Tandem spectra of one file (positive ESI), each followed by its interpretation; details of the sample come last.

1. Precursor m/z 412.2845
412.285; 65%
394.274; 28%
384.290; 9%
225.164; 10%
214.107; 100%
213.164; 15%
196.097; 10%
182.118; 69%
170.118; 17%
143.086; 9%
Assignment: Ion formula C26H38NO3+; adduct and structure open. Class: Prenol lipids. Elutes at 10.8 min.

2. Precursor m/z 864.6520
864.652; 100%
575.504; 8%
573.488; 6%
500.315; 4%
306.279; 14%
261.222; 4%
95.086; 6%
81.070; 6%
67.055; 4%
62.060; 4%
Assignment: A weak lead: HexCer 42:2;O4, C48H91NO10, [M+Na]+. Another ion of the same compound would help confirm this. Elutes at 10.8 min.

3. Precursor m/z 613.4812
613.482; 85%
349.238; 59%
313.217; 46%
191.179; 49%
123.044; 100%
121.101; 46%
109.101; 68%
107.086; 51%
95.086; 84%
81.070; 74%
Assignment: Ion formula probably C37H66NaO5+. Another ion of the same compound would help confirm this. Elutes at 10.8 min.

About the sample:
Sample origin: Alternaria
MS platform: Q Exactive
Method: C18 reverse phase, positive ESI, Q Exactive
Extract: ethyl acetate
Time: 3 weeks
Material: fungal culture extract
Project: Chemical and Genetic Fungal Diversity
